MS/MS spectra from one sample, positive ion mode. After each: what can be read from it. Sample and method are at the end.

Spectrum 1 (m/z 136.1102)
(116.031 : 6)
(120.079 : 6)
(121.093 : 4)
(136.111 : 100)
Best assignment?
Tentative composition C9H14N+. A better scan would help confirm this. RT = 7.0 min

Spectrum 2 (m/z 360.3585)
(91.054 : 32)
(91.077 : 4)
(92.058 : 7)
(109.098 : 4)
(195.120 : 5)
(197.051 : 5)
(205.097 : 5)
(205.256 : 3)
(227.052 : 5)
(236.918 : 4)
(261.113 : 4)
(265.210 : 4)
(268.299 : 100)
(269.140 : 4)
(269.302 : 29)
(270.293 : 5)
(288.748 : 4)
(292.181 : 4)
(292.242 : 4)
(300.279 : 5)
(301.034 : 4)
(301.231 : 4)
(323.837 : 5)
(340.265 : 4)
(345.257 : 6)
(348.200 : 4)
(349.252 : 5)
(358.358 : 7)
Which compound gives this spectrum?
[M]+ of C25H46N; a weak lead is Cetalkonium, CCCCCCCCCCCCCCCC[N+](C)(C)Cc1ccccc1 or something close to it. A better scan would help confirm this. Confidence 0.54. RT = 6.8 min.
Ranked candidates for C25H46N [M]+: Cetalkonium, CCCCCCCCCCCCCCCC[N+](C)(C)Cc1ccccc1, p=0.54; other, p=0.46

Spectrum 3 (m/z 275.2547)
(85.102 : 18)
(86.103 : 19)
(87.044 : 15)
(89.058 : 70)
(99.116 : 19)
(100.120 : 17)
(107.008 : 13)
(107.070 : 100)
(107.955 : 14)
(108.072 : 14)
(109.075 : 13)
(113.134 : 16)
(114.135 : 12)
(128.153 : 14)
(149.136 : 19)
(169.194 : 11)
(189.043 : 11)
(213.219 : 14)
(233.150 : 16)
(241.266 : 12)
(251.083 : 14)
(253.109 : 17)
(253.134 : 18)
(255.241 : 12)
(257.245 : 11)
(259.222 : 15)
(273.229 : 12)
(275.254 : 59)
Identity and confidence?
Losses from the precursor: H2O to 257.245. Tentative composition C16H35O3+. A better scan would help confirm this. Much of the strong signal is not assigned to this ion. RT = 6.8 min

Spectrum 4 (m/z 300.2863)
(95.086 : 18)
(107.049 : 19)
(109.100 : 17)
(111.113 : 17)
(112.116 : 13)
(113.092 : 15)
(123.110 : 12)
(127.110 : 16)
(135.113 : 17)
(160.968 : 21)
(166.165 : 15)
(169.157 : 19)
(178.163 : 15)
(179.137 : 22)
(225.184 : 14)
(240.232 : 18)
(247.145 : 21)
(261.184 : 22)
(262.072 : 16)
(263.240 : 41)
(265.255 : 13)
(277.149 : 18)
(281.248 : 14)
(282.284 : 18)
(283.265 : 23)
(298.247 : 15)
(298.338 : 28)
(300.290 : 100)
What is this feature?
Tentative composition C18H38NO2+. A better scan would help confirm this. Much of the strong signal is not assigned to this ion. RT = 6.9 min

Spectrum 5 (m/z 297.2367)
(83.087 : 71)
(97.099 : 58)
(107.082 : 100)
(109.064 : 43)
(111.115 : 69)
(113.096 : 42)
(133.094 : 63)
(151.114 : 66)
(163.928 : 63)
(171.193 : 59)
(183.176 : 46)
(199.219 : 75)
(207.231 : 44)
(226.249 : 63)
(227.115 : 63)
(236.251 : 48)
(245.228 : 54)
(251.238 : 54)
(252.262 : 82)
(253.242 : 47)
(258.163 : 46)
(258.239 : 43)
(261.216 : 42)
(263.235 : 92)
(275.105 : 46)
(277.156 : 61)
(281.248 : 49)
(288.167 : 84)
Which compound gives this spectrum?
Losses from the precursor: 2 H2O to 261.216. Tentative composition C16H34NaO3+. This ion alone may not settle the call. RT = 6.8 min

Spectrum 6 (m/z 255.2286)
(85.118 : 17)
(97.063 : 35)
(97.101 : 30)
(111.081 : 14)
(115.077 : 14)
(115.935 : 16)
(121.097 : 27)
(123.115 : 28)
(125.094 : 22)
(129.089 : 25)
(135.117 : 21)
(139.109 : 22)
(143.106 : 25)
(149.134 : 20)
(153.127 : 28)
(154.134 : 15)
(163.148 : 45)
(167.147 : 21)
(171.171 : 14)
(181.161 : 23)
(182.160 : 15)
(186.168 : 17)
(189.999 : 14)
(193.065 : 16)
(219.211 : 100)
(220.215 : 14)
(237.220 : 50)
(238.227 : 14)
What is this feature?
Losses from the precursor: H2O to 237.220. Tentative composition C16H31O2+. RT = 7.4 min

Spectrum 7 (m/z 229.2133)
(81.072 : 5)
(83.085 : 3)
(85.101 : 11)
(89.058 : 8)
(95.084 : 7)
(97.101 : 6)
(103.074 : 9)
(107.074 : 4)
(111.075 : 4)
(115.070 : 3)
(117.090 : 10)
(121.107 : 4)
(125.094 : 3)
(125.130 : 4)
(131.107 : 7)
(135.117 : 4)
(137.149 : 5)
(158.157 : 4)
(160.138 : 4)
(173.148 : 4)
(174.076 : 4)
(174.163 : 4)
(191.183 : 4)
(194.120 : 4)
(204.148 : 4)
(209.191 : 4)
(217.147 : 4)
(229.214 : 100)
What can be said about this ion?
Tentative composition C14H29O2+. A better scan would help confirm this. RT = 7.1 min

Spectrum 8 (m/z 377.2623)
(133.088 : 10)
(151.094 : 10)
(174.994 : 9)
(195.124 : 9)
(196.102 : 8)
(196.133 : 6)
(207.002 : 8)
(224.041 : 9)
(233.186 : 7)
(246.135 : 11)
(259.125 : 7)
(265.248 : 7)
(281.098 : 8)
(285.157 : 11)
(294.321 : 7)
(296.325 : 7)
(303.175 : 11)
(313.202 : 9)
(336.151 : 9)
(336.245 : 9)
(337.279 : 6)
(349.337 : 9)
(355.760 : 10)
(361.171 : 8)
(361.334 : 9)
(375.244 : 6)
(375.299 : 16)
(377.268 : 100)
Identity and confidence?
Tentative composition C21H38NaO4+. This ion alone may not settle the call. RT = 7.0 min

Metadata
Species: Homo sapiens
Acquired on: maXis
Sample: time: 4 months after first collection (Time2); method: maXis Impact, ESI positive; extract: ethanol-water (1:1); material: hand skin swab
Dataset: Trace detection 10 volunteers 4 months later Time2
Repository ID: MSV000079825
